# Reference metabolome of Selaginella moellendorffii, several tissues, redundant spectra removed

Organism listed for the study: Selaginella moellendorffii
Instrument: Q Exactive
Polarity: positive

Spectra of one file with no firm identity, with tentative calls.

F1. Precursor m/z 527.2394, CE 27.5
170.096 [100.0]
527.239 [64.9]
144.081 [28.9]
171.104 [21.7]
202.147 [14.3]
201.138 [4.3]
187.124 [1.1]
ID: Candidate ion formulas, none certain: C28H35N2O8+ (score 0.61, explains 100%). Under C28H35N2O8+: peaks explained: 201.138 C13H17N2+, 170.096 C12H12N+, 144.081 C10H10N+. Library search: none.

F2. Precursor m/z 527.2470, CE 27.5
527.247 [100.0] = C24H40NaO11+ precursor
441.247 [23.2] = C21H38NaO8+ loss of C3H2O3
279.193 [21.7] = C15H28NaO3+
483.258 [19.7] = C23H40NaO9+ loss of CO2
423.236 [2.7] = C21H36NaO7+ loss of C3H4O4
261.184 [2.0] = C15H26NaO2+
321.204 [1.9] = C17H30NaO4+
279.160 [1.0] = C16H23O4+
307.188 [1.0] = C16H28NaO4+
465.252 [0.7]
428.379 [0.6]
81.071 [0.5]
97.065 [0.5]
132.066 [0.5]
185.131 [0.5]
223.227 [0.5]
282.814 [0.5]
365.235 [0.5]
ID: Ion C24H40NaO11+, likely [M+Na]+ of C24H40O11; structure open.

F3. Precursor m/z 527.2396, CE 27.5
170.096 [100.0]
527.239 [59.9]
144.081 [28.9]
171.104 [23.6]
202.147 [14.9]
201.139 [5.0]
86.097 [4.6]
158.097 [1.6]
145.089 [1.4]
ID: Fragments with one fitting formula: 170.096 C12H12N+, 144.081 C10H10N+. Candidate ion formulas, none certain: C28H35N2O8+ (score 0.44, explains 100%). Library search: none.

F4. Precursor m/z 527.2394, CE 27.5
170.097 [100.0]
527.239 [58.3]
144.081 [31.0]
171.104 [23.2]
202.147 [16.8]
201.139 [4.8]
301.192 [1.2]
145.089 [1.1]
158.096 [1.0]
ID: Candidate ion formulas, none certain: C28H35N2O8+ (score 0.67, explains 100%). Under C28H35N2O8+: assigned ions: 201.139 C13H17N2+, 170.097 C12H12N+, 144.081 C10H10N+. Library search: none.

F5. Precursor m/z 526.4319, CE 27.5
89.060 [100.0]
509.405 [70.6] = C27H57O8+ loss of NH3
526.431 [32.6] = C27H60NO8+ precursor
133.086 [30.9]
57.071 [30.3] = C4H9+
71.086 [23.4] = C5H11+
327.201 [20.3]
85.102 [17.2] = C6H13+
177.112 [8.9]
87.045 [3.0]
315.290 [2.7]
73.065 [2.6]
271.263 [2.5]
117.091 [2.2]
221.138 [1.7]
69.071 [1.6]
92.973 [1.4]
131.856 [1.4]
515.350 [1.4]
ID: Tentatively CCCCCCCCCCCCCOCCOCCOCCOCCOCCOCCOCCO or a related isomer (C27H56O8, [M+NH4]+). Likely class: Organooxygen compounds.
Candidates for C27H56O8 [M+NH4]+, with the chance of each: CCCCCCCCCCCCCOCCOCCOCCOCCOCCOCCOCCO: 68% | CC(C)CCCCCCCCCCOCCOCCOCCOCCOCCOCCOCCO: 4% | none of these: 28%

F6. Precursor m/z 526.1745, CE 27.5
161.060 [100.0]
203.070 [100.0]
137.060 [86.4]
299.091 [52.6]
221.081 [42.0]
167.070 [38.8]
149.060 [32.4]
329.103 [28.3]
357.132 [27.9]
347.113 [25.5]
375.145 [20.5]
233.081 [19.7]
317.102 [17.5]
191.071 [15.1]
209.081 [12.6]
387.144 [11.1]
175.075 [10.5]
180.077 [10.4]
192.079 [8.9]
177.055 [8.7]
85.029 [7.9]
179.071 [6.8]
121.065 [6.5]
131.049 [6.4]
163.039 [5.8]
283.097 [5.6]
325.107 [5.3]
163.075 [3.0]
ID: Fragments with one fitting formula: 121.065 C8H9O+, 85.029 C4H5O2+. Candidate ion formulas, none certain: C26H29N3O7P+ (score 0.20, explains 100%). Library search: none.

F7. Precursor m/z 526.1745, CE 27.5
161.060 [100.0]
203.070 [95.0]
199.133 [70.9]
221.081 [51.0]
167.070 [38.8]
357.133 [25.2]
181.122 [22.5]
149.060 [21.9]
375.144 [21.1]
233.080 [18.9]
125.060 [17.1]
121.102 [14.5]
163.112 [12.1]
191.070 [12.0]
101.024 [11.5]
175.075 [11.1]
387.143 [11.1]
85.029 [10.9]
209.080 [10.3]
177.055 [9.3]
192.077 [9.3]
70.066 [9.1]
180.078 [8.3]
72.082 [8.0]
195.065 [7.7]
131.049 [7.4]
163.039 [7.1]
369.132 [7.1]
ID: Fragments with one fitting formula: 163.112 C11H15O+, 125.060 C7H9O2+, 121.102 C9H13+, 101.024 C4H5O3+. Formula: undetermined. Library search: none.

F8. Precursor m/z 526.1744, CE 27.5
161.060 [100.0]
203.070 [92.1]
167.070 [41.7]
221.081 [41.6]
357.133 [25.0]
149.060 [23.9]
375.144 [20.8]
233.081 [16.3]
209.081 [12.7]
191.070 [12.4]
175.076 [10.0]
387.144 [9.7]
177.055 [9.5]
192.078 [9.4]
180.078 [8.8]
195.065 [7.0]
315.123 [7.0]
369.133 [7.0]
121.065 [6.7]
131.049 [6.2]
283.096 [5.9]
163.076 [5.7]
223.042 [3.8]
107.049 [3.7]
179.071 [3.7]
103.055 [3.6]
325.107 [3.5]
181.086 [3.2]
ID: Fragments with one fitting formula: 121.065 C8H9O+. Candidate ion formulas, none certain: C24H32NO10S+ (score 0.30, explains 100%). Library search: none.
